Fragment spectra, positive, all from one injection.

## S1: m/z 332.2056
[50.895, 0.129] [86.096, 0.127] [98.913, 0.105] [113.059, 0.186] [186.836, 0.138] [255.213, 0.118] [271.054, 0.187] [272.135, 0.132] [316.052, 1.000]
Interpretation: Ion formula probably C16H30NO6+. This scan alone may not settle the call. It comes off at 3.8 min.

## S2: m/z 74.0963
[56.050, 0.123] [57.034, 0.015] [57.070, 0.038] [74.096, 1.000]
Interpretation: Ion formula probably C4H12N+. It comes off at 3.9 min.

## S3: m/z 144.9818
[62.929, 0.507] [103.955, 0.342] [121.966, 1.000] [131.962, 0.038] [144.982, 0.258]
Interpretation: Likely inorganic or metal-containing ion. Confidence 0.80. It comes off at 3.9 min.

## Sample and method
Sample origin: Mus musculus
Mass spectrometer: Q Exactive
Study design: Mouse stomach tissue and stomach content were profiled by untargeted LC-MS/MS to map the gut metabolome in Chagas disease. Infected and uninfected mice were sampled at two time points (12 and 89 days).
Sample metadata: method: C8 reverse phase, positive ESI, Q Exactive Plus, ddMS2; material: stomach tissue
Study: Mice GIMap Stomach Positive
